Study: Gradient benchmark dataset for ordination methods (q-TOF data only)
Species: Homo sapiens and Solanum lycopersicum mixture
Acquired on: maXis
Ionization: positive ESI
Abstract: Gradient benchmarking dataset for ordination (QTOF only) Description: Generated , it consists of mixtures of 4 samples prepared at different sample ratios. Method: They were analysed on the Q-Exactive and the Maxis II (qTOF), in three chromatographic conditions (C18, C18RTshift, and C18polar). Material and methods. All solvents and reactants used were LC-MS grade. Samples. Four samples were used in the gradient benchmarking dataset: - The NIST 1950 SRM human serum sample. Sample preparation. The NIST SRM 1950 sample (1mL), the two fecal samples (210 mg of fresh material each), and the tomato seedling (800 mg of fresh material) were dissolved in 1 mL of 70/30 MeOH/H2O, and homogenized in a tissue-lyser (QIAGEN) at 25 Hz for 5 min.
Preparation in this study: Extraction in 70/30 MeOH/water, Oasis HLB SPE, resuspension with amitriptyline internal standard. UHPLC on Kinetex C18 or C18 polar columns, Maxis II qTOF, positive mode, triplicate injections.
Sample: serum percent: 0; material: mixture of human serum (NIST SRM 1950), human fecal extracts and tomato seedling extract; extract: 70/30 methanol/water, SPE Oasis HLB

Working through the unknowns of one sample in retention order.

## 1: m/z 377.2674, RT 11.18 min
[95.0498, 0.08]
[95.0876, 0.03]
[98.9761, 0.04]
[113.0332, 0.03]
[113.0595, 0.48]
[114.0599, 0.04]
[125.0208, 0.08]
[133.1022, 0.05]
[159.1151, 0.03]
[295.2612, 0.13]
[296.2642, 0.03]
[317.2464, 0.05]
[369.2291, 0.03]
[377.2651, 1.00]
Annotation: Likely formula C21H38O4 ([M+Na]+, ion C21H38NaO4+).
Candidates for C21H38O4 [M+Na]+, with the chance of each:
  Persenone B, CCCCCCCCCCCCCC=CC(=O)CC(O)COC(C)=O: 8%
  methyl (E,2S)-2-acetyloxyoctadec-3-enoate, CCCCCCCCCCCCCCC=CC(OC(C)=O)C(=O)OC: 3%
  not listed: 89%
Assigned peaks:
  95.0498: C6H7O+
  113.0595: C6H9O2+
  125.0208: C4H6NaO3+
  295.2612: C17H36NaO2+ loss of C4H2O2
  317.2464: C19H34NaO2+ loss of C2H4O2
  377.2651: C21H38NaO4+ (precursor)

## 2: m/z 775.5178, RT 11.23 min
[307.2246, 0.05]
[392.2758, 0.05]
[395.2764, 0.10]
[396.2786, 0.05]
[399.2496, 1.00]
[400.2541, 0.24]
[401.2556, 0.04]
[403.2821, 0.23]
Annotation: Tentative composition C46H72NaO8+.
Assigned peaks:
  307.2246: C17H32NaO3+
  395.2764: C21H40NaO5+
  399.2496: C23H36NaO4+
  403.2821: C23H40NaO4+

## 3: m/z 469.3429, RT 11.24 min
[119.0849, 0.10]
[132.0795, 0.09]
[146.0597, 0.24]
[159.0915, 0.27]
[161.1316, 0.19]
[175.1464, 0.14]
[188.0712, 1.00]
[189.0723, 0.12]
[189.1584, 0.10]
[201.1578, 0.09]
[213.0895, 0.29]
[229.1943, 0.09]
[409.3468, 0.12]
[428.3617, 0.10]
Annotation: Probably FA 18:1 amide of tryptophan, C29H44N2O3, as [M+H]+.
Assigned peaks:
  119.0849: C9H11+
  146.0597: C9H8NO+
  159.0915: C10H11N2+
  161.1316: C12H17+
  188.0712: C11H10NO2+
  229.1943: C17H25+
